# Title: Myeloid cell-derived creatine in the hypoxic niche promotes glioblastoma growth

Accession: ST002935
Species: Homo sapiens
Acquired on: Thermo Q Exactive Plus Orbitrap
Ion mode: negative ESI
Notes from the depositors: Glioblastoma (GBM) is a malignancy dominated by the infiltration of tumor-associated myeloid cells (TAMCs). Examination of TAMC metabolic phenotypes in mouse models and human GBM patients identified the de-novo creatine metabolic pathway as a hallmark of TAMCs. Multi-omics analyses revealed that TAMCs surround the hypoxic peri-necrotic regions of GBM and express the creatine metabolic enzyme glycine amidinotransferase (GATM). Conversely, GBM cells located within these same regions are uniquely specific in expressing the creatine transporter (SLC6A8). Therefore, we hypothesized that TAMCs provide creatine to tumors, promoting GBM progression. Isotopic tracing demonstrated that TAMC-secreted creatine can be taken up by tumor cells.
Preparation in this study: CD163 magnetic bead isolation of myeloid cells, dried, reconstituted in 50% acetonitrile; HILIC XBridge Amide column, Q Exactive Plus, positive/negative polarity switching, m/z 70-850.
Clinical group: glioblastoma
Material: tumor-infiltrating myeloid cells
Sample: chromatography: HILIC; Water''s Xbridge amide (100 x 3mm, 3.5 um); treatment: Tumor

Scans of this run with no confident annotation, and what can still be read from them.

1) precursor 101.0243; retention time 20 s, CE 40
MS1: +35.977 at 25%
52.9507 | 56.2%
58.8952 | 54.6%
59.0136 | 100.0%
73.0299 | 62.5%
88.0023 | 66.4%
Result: Likely formula C4H6O3 ([M-H]-, ion C4H5O3-). Some main peaks are unassigned, so the spectrum may be mixed.

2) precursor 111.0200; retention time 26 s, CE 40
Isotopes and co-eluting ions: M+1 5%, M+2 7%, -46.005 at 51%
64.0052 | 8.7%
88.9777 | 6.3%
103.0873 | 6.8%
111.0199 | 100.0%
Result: Ion formula probably C4H3N2O2-.

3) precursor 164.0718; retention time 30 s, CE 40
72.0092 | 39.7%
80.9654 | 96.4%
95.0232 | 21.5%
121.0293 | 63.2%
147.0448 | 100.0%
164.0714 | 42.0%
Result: Likely Phenylalanine, NC(Cc1ccccc1)C(=O)O or a close isomer (C9H11NO2, [M-H]-).
Peak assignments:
72.0092: C2H2NO2- (loss of C7H8)
121.0293: C7H5O2- (loss of C2H5N)
147.0448: C9H7O2- (loss of NH3)
164.0714: C9H10NO2- precursor
Possible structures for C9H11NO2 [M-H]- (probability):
Phenylalanine, NC(Cc1ccccc1)C(=O)O, p=46%
none of these, p=54%

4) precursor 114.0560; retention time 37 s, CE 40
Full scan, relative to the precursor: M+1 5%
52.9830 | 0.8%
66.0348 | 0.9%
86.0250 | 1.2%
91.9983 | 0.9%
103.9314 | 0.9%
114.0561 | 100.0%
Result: Likely formula C5H9NO2 ([M-H]-, ion C5H8NO2-).

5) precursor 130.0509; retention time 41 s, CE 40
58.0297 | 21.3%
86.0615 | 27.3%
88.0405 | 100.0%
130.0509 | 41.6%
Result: [M-H]- of C5H9NO3; a weak lead is N-acetylalanine, CC(=O)NC(C)C(=O)O or something close to it. The spectrum may be mixed.
Peak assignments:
58.0297: C2H4NO- (loss of C3H4O2)
86.0615: C4H8NO- (loss of CO2)
88.0405: C3H6NO2- (loss of C2H2O)
130.0509: C5H8NO3- precursor
Possible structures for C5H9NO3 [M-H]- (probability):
N-acetylalanine, CC(=O)NC(C)C(=O)O, p=26%
N-Acetyl-beta-alanine, CC(=O)NCCC(=O)O, p=17%
none of these, p=57%

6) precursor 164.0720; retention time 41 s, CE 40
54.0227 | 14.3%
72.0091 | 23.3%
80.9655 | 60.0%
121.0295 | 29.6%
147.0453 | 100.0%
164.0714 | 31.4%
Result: Likely Phenylalanine, NC(Cc1ccccc1)C(=O)O or a close isomer (C9H11NO2, [M-H]-).
Peak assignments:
72.0091: C2H2NO2- (loss of C7H8)
121.0295: C7H5O2- (loss of C2H5N)
147.0453: C9H7O2- (loss of NH3)
164.0714: C9H10NO2- precursor
Possible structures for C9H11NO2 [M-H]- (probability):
Phenylalanine, NC(Cc1ccccc1)C(=O)O, p=45%
none of these, p=55%

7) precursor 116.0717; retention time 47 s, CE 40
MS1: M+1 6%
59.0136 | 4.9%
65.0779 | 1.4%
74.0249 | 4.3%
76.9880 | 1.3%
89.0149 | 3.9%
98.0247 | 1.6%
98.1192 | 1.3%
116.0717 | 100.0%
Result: The ion is C5H10NO2-. This scan alone may not settle the call.

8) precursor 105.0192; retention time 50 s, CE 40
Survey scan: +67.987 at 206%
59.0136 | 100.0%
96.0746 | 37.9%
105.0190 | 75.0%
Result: The ion is C3H5O4-. This scan alone may not settle the call.
Peak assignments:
59.0136: C2H3O2- (loss of CH2O2)
105.0190: C3H5O4- precursor

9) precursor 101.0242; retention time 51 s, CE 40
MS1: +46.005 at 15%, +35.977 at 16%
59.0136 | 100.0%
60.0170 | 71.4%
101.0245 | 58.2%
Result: Likely formula C4H6O3 ([M-H]-, ion C4H5O3-).
Peak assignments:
59.0136: C2H3O2- (loss of C2H2O)
101.0245: C4H5O3- precursor
Possible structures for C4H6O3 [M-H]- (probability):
Acetic anhydride, CC(=O)OC(C)=O, p=14%
none of these, p=86%

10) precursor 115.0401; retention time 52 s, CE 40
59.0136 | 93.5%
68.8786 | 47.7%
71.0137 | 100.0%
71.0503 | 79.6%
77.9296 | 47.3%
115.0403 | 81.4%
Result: Likely formula C5H8O3 ([M-H]-, ion C5H7O3-). The spectrum may be mixed.
Peak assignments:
59.0136: C2H3O2- (loss of C3H4O)
71.0137: C3H3O2- (loss of C2H4O)
71.0503: C4H7O- (loss of CO2)
115.0403: C5H7O3- precursor
Possible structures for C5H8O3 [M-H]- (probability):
5-oxopentanoate, O=CCCCC(=O)O, p=36%
2,3-dimethyloxirane-2-carboxylic acid, CC1OC1(C)C(=O)O, p=5%
2-(3-methyloxiran-2-yl)acetic acid, CC1OC1CC(=O)O (in silico), p=4%
2-Oxopentanoic acid, CCCC(=O)C(=O)O, p=3%
none of these, p=52%

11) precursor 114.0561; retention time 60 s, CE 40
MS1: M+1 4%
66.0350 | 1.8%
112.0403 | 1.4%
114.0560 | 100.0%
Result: Likely formula C5H9NO2 ([M-H]-, ion C5H8NO2-). This scan alone may not settle the call.
Peak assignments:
66.0350: C4H4N- (loss of CH4O2)
114.0560: C5H8NO2- precursor

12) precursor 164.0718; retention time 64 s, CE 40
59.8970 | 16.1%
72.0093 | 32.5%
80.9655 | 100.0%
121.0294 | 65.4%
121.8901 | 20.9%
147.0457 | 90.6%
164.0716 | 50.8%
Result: The ion is C9H10NO2-.
Peak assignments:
72.0093: C2H2NO2- (loss of C7H8)
121.0294: C7H5O2- (loss of C2H5N)
147.0457: C9H7O2- (loss of NH3)
164.0716: C9H10NO2- precursor

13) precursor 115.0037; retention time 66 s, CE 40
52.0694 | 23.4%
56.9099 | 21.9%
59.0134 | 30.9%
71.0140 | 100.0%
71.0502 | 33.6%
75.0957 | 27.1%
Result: The ion is C4H3O4-. This scan alone may not settle the call. The spectrum may be mixed.
Peak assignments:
59.0134: C2H3O2- (loss of C2O2)
71.0140: C3H3O2- (loss of CO2)

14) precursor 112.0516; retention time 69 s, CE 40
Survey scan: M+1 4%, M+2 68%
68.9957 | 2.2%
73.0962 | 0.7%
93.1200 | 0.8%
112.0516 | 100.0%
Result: Ion formula probably C4H6N3O-.

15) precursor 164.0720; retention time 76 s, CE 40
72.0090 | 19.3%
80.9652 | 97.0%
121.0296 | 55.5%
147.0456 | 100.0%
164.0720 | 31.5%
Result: Likely Phenylalanine, NC(Cc1ccccc1)C(=O)O or a close isomer (C9H11NO2, [M-H]-).
Peak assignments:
72.0090: C2H2NO2- (loss of C7H8)
121.0296: C7H5O2- (loss of C2H5N)
147.0456: C9H7O2- (loss of NH3)
164.0720: C9H10NO2- precursor
Possible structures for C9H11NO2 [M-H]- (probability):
Phenylalanine, NC(Cc1ccccc1)C(=O)O, p=46%
none of these, p=54%

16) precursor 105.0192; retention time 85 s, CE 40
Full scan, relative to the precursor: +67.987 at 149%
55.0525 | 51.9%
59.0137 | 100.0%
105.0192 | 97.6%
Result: The ion is C3H5O4-. This scan alone may not settle the call.
Peak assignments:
59.0137: C2H3O2- (loss of CH2O2)
105.0192: C3H5O4- precursor

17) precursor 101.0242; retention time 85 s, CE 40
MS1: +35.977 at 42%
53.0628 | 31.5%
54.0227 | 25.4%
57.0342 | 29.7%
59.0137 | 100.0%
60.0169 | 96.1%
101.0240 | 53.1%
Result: Likely formula C4H6O3 ([M-H]-, ion C4H5O3-).

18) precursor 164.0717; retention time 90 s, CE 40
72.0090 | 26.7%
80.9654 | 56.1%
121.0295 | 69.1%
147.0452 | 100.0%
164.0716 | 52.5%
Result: Likely Phenylalanine, NC(Cc1ccccc1)C(=O)O or a close isomer (C9H11NO2, [M-H]-).
Peak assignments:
72.0090: C2H2NO2- (loss of C7H8)
121.0295: C7H5O2- (loss of C2H5N)
147.0452: C9H7O2- (loss of NH3)
164.0716: C9H10NO2- precursor
Possible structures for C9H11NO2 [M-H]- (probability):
Phenylalanine, NC(Cc1ccccc1)C(=O)O, p=47%
none of these, p=53%

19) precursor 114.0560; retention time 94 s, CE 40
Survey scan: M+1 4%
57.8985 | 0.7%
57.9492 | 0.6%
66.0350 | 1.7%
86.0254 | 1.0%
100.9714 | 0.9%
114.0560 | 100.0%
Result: Likely formula C5H9NO2 ([M-H]-, ion C5H8NO2-).
Peak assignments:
66.0350: C4H4N- (loss of CH4O2)
86.0254: C3H4NO2- (loss of C2H4)
114.0560: C5H8NO2- precursor
Possible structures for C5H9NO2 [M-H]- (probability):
Pleurocybellaziridin, CC1(C)NC1C(=O)O, p=8%
N-hydroxycyclobutanecarboxamide, O=C(NO)C1CCC1, p=5%
N-Allylglycine, C=CCNCC(=O)O, p=4%
none of these, p=83%

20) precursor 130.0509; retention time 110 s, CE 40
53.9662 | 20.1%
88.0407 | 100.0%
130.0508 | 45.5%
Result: Likely formula C5H9NO3 ([M-H]-, ion C5H8NO3-). This scan alone may not settle the call. The spectrum may be mixed.
Peak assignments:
88.0407: C3H6NO2- (loss of C2H2O)
130.0508: C5H8NO3- precursor
Possible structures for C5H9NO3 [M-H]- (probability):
N-acetylalanine, CC(=O)NC(C)C(=O)O, p=43%
N-Acetyl-beta-alanine, CC(=O)NCCC(=O)O, p=17%
2-(1-hydroxyethenylamino)propanoic acid, C=C(O)NC(C)C(=O)O, p=16%
none of these, p=24%

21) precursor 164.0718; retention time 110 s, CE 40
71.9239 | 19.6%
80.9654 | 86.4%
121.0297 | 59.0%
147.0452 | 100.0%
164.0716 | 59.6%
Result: Likely formula C9H11NO2 ([M-H]-, ion C9H10NO2-).
Peak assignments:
121.0297: C7H5O2- (loss of C2H5N)
147.0452: C9H7O2- (loss of NH3)
164.0716: C9H10NO2- precursor

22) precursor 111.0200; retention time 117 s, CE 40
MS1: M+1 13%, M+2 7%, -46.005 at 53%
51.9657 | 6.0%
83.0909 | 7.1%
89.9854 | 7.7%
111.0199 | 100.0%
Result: Ion formula probably C4H3N2O2-.

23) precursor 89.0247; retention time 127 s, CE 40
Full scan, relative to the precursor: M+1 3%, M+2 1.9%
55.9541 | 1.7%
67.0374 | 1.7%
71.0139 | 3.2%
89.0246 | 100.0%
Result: The ion is C3H5O3-. This scan alone may not settle the call.

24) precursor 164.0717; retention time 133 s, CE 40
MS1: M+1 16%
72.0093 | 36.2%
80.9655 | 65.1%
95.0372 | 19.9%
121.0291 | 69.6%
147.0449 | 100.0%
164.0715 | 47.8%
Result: Likely Phenylalanine, NC(Cc1ccccc1)C(=O)O or a close isomer (C9H11NO2, [M-H]-).
Peak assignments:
72.0093: C2H2NO2- (loss of C7H8)
95.0372: C5H5NO-•
121.0291: C7H5O2- (loss of C2H5N)
147.0449: C9H7O2- (loss of NH3)
164.0715: C9H10NO2- precursor
Possible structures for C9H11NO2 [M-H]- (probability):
Phenylalanine, NC(Cc1ccccc1)C(=O)O, p=46%
none of these, p=54%

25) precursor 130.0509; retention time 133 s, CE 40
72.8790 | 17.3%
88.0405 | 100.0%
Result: Likely formula C5H9NO3 ([M-H]-, ion C5H8NO3-). This scan alone may not settle the call. The spectrum may be mixed.
Peak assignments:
88.0405: C3H6NO2- (loss of C2H2O)
Possible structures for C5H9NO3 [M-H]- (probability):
2-(1-hydroxyethenylamino)propanoic acid, C=C(O)NC(C)C(=O)O, p=23%
N-acetylalanine, CC(=O)NC(C)C(=O)O, p=6%
N-Acetyl-beta-alanine, CC(=O)NCCC(=O)O, p=6%
none of these, p=65%
